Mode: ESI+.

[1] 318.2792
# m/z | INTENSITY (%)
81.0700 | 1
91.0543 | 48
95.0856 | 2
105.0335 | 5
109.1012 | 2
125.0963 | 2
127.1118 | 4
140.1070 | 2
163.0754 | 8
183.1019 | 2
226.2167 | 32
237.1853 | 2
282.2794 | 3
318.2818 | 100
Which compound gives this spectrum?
Tentative formulas, best first: C21H36NO+, score 0.74. Top candidate: [M+H]+ of C21H35NO. Under C21H36NO+: peaks explained: 226.2167 C14H28NO+, 140.1070 C8H14NO+, 127.1118 C8H15O+, 105.0335 C7H5O+, 91.0543 C7H7+. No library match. Eluted at 8.0 min.

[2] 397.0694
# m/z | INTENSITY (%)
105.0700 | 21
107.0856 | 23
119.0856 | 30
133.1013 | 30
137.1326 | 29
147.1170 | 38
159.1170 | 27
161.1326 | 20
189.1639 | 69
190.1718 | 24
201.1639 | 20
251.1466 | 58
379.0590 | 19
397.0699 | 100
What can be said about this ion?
Neutral losses: H2O to 379.0590. Low-mass fragments fit 161.1326 C12H17+, 159.1170 C12H15+, 147.1170 C11H15+, 137.1326 C10H17+, 133.1013 C10H13+, 119.0856 C9H11+, 107.0856 C8H11+, 105.0700 C8H9+. Formula: undetermined. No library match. Eluted at 8.0 min.

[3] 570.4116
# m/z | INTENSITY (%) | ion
109.1012 | 5 | C8H13+
153.1387 | 7 | C9H17N2+
154.1227 | 100 | C9H16NO+
171.1492 | 92 | C9H19N2O+
172.1337 | 5 | C9H18NO2+
210.1852 | 4 | C13H24NO+
212.1649 | 4 | 
305.2222 | 6 | C18H29N2O2+
323.2331 | 13 | C18H31N2O3+
341.2437 | 29 | C18H33N2O4+
347.2694 | 8 | C21H35N2O2+
348.2544 | 4 | C21H34NO3+
365.2801 | 13 | C21H37N2O3+
383.2906 | 24 | C21H39N2O4+
Best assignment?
Best ion formula, uncertain: C30H56N3O7+. Eluted at 8.1 min.

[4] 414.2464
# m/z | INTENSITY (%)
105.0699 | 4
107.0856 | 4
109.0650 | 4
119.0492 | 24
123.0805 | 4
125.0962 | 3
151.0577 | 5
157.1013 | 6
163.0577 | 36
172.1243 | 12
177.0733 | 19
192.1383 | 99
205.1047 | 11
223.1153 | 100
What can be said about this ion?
Tentative formulas, best first: C25H36NO2S+, score 0.89. Under C25H36NO2S+: main product ions: 223.1153 C13H19OS+, 205.1047 C13H17S+, 192.1383 C12H18NO+, 177.0733 C11H13S+, 163.0577 C10H11S+, 157.1013 C12H13+, 151.0577 C9H11S+, 119.0492 C8H7O+, 109.0650 C7H9O+. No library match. Eluted at 8.1 min.

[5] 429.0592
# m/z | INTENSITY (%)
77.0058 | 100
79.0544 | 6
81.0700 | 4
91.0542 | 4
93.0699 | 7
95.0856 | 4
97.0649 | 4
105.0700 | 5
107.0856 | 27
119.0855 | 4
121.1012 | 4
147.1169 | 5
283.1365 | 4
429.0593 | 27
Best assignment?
Low-mass fragments fit 107.0856 C8H11+, 93.0699 C7H9+, 79.0544 C6H7+. Tentative formulas, best first: C22H19Cl2N2OS+, score 0.37. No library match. Eluted at 8.1 min.

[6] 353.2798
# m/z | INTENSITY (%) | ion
81.0701 | 23 | C6H9+
93.0699 | 20 | C7H9+
95.0855 | 22 | C7H11+
107.0855 | 20 | C8H11+
121.1012 | 21 | C9H13+
145.1012 | 20 | C11H13+
159.1169 | 21 | C12H15+
283.2057 | 31 | 
300.2323 | 46 | C20H30NO+ (2 H2O + NH3 lost)
301.2163 | 100 | 
318.2429 | 73 | C20H32NO2+ (H2O + NH3 lost)
319.2269 | 32 | 
336.2535 | 20 | C20H34NO3+ (NH3 lost)
353.2800 | 39 | C20H37N2O3+ (precursor)
Best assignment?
Best ion formula, uncertain: C20H37N2O3+. Another ion of the same compound would help confirm this. Eluted at 8.1 min.

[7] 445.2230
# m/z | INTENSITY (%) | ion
85.0649 | 10 | C5H9O+
95.0855 | 6 | C7H11+
99.0442 | 5 | C5H7O2+
107.0855 | 9 | C8H11+
109.0648 | 7 | C7H9O+
119.0855 | 5 | C9H11+
145.1013 | 5 | C11H13+
149.0959 | 6 | C10H13O+
163.0577 | 30 | C10H11S+
172.1245 | 11 | C13H16+•
177.0735 | 16 | C11H13S+
205.1048 | 10 | C13H17S+
223.1153 | 100 | C13H19OS+
317.1723 | 14 | 
Annotation?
Best ion formula, uncertain: C26H37O2S2+. Eluted at 8.1 min.

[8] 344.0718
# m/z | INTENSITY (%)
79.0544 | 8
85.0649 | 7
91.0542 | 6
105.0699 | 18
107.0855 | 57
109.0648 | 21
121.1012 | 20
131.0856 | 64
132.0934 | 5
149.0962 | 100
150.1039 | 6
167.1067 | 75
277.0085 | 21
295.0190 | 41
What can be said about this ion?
Low-mass fragments fit 131.0856 C10H11+, 121.1012 C9H13+, 109.0648 C7H9O+, 107.0855 C8H11+, 105.0699 C8H9+, 91.0542 C7H7+, 85.0649 C5H9O+, 79.0544 C6H7+. Tentative formulas, best first: C15H19ClNO4S+, score 0.16. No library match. Eluted at 8.1 min.

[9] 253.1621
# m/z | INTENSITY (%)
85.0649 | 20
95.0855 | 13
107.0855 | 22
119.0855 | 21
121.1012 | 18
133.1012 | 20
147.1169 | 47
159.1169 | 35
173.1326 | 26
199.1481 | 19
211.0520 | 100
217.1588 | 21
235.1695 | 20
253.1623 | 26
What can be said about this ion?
Low-mass fragments fit 147.1169 C11H15+, 133.1012 C10H13+, 121.1012 C9H13+, 119.0855 C9H11+, 107.0855 C8H11+, 95.0855 C7H11+, 85.0649 C5H9O+. Formula: undetermined. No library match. Eluted at 8.1 min.

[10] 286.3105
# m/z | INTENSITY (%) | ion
107.0853 | 1 | 
111.1169 | 5 | C8H15+
125.0962 | 2 | 
129.1274 | 1 | 
158.1904 | 31 | C10H24N+
193.0682 | 3 | 
199.1118 | 1 | 
233.0993 | 1 | 
233.1537 | 1 | 
251.1098 | 11 | 
251.1643 | 3 | 
269.1194 | 3 | 
269.1748 | 2 | 
286.3104 | 100 | C18H40NO+ (precursor)
Best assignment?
Ion C18H40NO+, likely [M+H]+ of C18H39NO; structure open. Eluted at 8.2 min.

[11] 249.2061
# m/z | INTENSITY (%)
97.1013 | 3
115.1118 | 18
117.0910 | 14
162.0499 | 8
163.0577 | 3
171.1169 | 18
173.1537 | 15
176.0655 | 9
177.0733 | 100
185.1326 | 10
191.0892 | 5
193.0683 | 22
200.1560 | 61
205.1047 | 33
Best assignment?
Ion C13H29O4+, likely [M+H]+ of C13H28O4; structure open. Much of the strong signal is not assigned to this ion. Eluted at 8.2 min.

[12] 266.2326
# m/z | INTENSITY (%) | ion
97.1012 | 8 | C7H13+
99.0806 | 2 | 
101.0962 | 4 | C6H13O+
114.0915 | 2 | 
115.1118 | 76 | C7H15O+ from *C(C)COCCCC
117.0910 | 42 | C6H13O2+ from *CC(C)OCC(C)O
135.1017 | 2 | 
137.0598 | 2 | 
173.1537 | 100 | C10H21O2+ from *C(C)COC(C)COCCCC
183.1040 | 3 | 
231.1385 | 3 | 
248.1676 | 2 | 
249.1520 | 4 | 
249.2062 | 62 | C13H29O4+ (NH3 lost)
Identity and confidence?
Likely Tri(propylene glycol) butyl ether, CCCCOCC(C)OCC(C)OCC(C)O (C13H28O4, [M+NH4]+). Likely class: Organooxygen compounds. Eluted at 8.2 min.
Ranked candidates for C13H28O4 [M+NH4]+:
  Tri(propylene glycol) butyl ether, CCCCOCC(C)OCC(C)OCC(C)O: 71%
  3-[3-(3-butoxypropoxy)propoxy]propan-1-ol, CCCCOCCCOCCCOCCCO: 8%
  not listed: 21%

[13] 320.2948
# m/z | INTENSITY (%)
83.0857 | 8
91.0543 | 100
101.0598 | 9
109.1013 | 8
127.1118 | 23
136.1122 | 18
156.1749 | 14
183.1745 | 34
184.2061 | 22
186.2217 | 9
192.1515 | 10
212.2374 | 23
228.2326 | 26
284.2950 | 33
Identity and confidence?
Tentative formulas, best first: C21H38NO+, score 0.87. Top candidate: [M+H]+ of C21H37NO. Under C21H38NO+: fragments: 228.2326 C14H30NO+, 212.2374 C14H30N+, 186.2217 C12H28N+, 184.2061 C12H26N+, 183.1745 C12H23O+, 156.1749 C10H22N+, 136.1122 C9H14N+, 127.1118 C8H15O+, 109.1013 C8H13+, 91.0543 C7H7+, 83.0857 C6H11+. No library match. Eluted at 8.2 min.

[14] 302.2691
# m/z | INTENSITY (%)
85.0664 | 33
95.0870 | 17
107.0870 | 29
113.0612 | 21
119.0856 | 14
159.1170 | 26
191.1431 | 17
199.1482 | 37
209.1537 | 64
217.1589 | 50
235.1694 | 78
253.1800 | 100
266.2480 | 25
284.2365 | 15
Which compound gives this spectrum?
The ion is C17H36NO3+. This scan alone may not settle the call. Much of the strong signal is not assigned to this ion. Eluted at 8.3 min.

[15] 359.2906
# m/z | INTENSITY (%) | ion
81.0701 | 2 | 
95.0855 | 2 | 
107.0856 | 2 | 
115.0867 | 100 | C5H11N2O+
116.0707 | 10 | C5H10NO2+
121.1013 | 2 | 
133.0965 | 3 | 
141.0658 | 3 | 
157.0975 | 2 | 
305.2590 | 3 | 
323.2695 | 10 | C19H35N2O2+ (2 H2O lost)
341.2809 | 14 | C19H37N2O3+ (H2O lost)
342.2637 | 2 | 
359.2893 | 7 | C19H39N2O4+ (precursor)
What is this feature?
Likely 3-hydroxytetradecanoyl ornithine, CCCCCCCCCCCC(O)CC(=O)NC(CCCN)C(=O)O or a close isomer (C19H38N2O4, [M+H]+). Eluted at 8.3 min.
Ranked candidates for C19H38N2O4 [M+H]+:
  3-hydroxytetradecanoyl ornithine, CCCCCCCCCCCC(O)CC(=O)NC(CCCN)C(=O)O: 71%
  not listed: 29%

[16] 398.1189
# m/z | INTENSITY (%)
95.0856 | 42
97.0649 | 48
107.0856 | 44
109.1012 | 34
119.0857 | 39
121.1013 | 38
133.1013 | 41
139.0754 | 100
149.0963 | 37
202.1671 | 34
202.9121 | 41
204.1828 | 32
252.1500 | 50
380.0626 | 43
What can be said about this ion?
Low-mass fragments fit 149.0963 C10H13O+, 139.0754 C8H11O2+, 133.1013 C10H13+, 121.1013 C9H13+, 119.0857 C9H11+, 109.1012 C8H13+, 107.0856 C8H11+, 97.0649 C6H9O+, 95.0856 C7H11+. Formula: undetermined. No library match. Eluted at 8.3 min.

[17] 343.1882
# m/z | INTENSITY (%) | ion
83.0857 | 48 | C6H11+
89.0598 | 13 | C4H9O2+
98.9842 | 97 | H4O4P+
101.0961 | 43 | C6H13O+
124.9999 | 33 | C2H6O4P+
143.0105 | 87 | C2H8O5P+
157.1013 | 14 | C12H13+
187.0367 | 9 | C4H12O6P+
199.0730 | 29 | C6H16O5P+
243.0993 | 100 | C8H20O6P+
255.1704 | 7 | 
311.1970 | 7 | 
325.2128 | 12 | 
343.1888 | 19 | C14H32O7P+ (precursor)
What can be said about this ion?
Tentatively bis(2-butoxyethyl) 2-hydroxyethyl phosphate, CCCCOCCOP(=O)(OCCO)OCCOCCCC (C14H31O7P, [M+H]+). Likely class: Organic phosphoric acids and derivatives. Eluted at 8.3 min.
Ranked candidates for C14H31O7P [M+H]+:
  bis(2-butoxyethyl) 2-hydroxyethyl phosphate, CCCCOCCOP(=O)(OCCO)OCCOCCCC: 62%
  CCCCOCCOCCOP(=O)(O)OCCOCCCC (in silico): 5%
  not listed: 33%

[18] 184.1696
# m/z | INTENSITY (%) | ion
81.0701 | 7 | C6H9+
83.0858 | 12 | C6H11+
93.0700 | 8 | C7H9+ (C4H13NO lost)
95.0856 | 6 | C7H11+ (C4H11NO lost)
97.0651 | 5 | C6H9O+ (C5H13N lost)
100.0754 | 5 | C5H10NO+ (C6H12 lost)
102.0915 | 13 | C5H12NO+ (C6H10 lost)
111.0806 | 6 | C7H11O+ (C4H11N lost)
113.1074 | 32 | 
114.0914 | 7 | C6H12NO+ (C5H10 lost)
121.1012 | 7 | C9H13+ (C2H9NO lost)
149.1327 | 17 | C11H17+ (H2O + NH3 lost)
167.1431 | 9 | C11H19O+ (NH3 lost)
184.1696 | 100 | C11H22NO+ (precursor)
What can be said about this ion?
The ion is C11H22NO+. Eluted at 8.4 min.
Ranked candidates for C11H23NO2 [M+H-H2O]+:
  3-hydroxyundecanamide, CCCCCCCCC(O)CC(N)=O: 5%
  not listed: 95%

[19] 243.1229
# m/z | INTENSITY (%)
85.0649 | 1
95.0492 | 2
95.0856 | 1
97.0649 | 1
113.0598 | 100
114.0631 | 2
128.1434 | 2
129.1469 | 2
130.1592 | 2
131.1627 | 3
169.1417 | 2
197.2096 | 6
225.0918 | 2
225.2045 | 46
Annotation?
Best ion formula, uncertain: C13H21O2S+. What was isolated is the M+2 isotope of that ion. Eluted at 8.4 min.

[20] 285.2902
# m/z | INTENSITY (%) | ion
86.0965 | 2 | 
95.0856 | 2 | 
109.1013 | 2 | 
183.1745 | 2 | 
240.2324 | 100 | C15H30NO+ (C2H7N lost)
285.2903 | 56 | C17H37N2O+ (precursor)
Annotation?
Likely N-[3-(Dimethylamino)propyl]dodecanamide, CCCCCCCCCCCC(=O)NCCCN(C)C or a close isomer (C17H36N2O, [M+H]+). Eluted at 8.4 min.
Ranked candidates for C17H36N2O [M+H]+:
  N-[3-(Dimethylamino)propyl]dodecanamide, CCCCCCCCCCCC(=O)NCCCN(C)C: 89%
  not listed: 11%

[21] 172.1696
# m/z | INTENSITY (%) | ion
116.1066 | 27 | C6H14NO+ (C4H8 lost)
130.1587 | 26 | C8H20N+ (C2H2O lost)
172.1690 | 100 | C10H22NO+ (precursor)
Best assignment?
Ion C10H22NO+, likely [M+H]+ of C10H21NO; structure open. Likely class: Carboxylic acids and derivatives. Eluted at 8.4 min.
Ranked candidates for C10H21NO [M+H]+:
  N,N-Dibutylacetamide, CCCCN(CCCC)C(C)=O: 39%
  not listed: 61%

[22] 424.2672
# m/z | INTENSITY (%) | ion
95.0836 | 3 | 
101.0577 | 15 | 
101.0651 | 3 | 
107.0835 | 3 | 
109.0627 | 2 | 
109.0991 | 3 | 
119.0834 | 2 | 
135.0783 | 2 | 
145.0989 | 2 | 
153.0888 | 4 | C7H14NaO2+
165.0910 | 2 | 
194.1156 | 4 | 
392.2412 | 100 | C20H35NNaO5+ (CH4O lost)
424.2682 | 49 | C21H39NNaO6+ (precursor)
What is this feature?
Best ion formula, uncertain: C21H39NNaO6+. Eluted at 8.5 min.

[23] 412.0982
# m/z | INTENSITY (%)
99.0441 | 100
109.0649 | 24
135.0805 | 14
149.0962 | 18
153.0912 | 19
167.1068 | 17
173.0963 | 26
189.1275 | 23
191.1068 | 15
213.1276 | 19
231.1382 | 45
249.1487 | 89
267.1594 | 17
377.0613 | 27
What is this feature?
Neutral losses: H2O + NH3 to 377.0613. Low-mass fragments fit 167.1068 C10H15O2+, 153.0912 C9H13O2+, 149.0962 C10H13O+, 135.0805 C9H11O+, 109.0649 C7H9O+, 99.0441 C5H7O2+. Tentative formulas, best first: C19H23ClNO5S+, score 0.28. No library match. Eluted at 8.5 min.

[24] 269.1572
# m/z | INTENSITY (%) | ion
95.0856 | 27 | C7H11+
107.0856 | 40 | C8H11+
109.1012 | 52 | C8H13+
119.0857 | 27 | C9H11+
121.1013 | 34 | C9H13+
133.1013 | 27 | C10H13+
145.1013 | 30 | C11H13+
147.1170 | 34 | C11H15+
149.1327 | 30 | C11H17+
159.1170 | 45 | C12H15+
173.1326 | 76 | C13H17+ (C2H8O2S lost)
201.1639 | 90 | C15H21+ (H4O2S lost)
251.1451 | 59 | 
269.1575 | 100 | C15H25O2S+ (precursor)
Which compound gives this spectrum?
Best ion formula, uncertain: C15H25O2S+. Eluted at 8.5 min.

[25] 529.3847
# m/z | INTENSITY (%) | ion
81.0701 | 10 | C6H9+
83.0495 | 3 | C5H7O+
83.0857 | 17 | C6H11+
84.0809 | 5 | C5H10N+
93.0699 | 3 | C7H9+
95.0856 | 4 | C7H11+
107.0855 | 3 | C8H11+
109.0649 | 3 | C7H9O+
123.1168 | 30 | C9H15+
140.1434 | 64 | C9H18N+
154.1229 | 3 | C9H16NO+
342.2643 | 29 | C19H36NO4+
482.3842 | 28 | 
529.3851 | 100 | C28H53N2O7+ (precursor)
Identity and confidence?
Ion C28H53N2O7+, likely [M+H]+ of C28H52N2O7; structure open. Eluted at 8.5 min.

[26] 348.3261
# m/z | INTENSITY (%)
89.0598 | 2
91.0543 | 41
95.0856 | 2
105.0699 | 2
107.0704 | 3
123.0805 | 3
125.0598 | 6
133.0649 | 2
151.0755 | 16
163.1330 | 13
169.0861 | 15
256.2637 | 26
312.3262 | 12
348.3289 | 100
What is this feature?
Low-mass fragments fit 125.0598 C7H9O2+, 123.0805 C8H11O+, 107.0704 C4H11O3+, 91.0543 C7H7+. Formula: undetermined. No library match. Eluted at 8.5 min.

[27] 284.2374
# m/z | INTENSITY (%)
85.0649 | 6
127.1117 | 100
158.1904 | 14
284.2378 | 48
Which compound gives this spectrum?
The ion is C20H30N+. This scan alone may not settle the call. Much of the strong signal is not assigned to this ion. Eluted at 8.5 min.

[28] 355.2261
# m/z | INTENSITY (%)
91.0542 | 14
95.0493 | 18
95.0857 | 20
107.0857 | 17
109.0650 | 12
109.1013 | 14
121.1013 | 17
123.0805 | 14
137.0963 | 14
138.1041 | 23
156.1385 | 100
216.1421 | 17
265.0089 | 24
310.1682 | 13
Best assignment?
Neutral losses: C2H7N to 310.1682. Low-mass fragments fit 156.1385 C9H18NO+, 137.0963 C9H13O+, 123.0805 C8H11O+, 121.1013 C9H13+, 109.1013 C8H13+, 109.0650 C7H9O+, 107.0857 C8H11+, 95.0857 C7H11+, 95.0493 C6H7O+, 91.0542 C7H7+. Formula: undetermined. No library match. Eluted at 8.5 min.

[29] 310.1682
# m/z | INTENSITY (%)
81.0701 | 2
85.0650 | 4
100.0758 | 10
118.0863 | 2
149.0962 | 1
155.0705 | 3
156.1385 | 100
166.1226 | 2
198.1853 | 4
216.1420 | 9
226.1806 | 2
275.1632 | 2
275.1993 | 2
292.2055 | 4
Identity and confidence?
Tentative formulas, best first: C13H28NO5S+, score 0.77; C16H25ClN3O+, score 0.12. Top candidate: [M+H]+ of C13H27NO5S. Under C13H28NO5S+: fragment formulas: 216.1420 C11H22NOS+, 198.1853 C12H24NO+, 156.1385 C9H18NO+, 100.0758 C5H10NO+. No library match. Eluted at 8.5 min.

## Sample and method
Source given for the study: environmental samples
MS platform: Q Exactive
Study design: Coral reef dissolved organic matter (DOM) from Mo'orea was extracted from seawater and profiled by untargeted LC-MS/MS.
Material: seawater DOM (PPL extract)
Setting: coral reef, Mo'orea
Method: Q Exactive LC-MS/MS, PPL extract
Title: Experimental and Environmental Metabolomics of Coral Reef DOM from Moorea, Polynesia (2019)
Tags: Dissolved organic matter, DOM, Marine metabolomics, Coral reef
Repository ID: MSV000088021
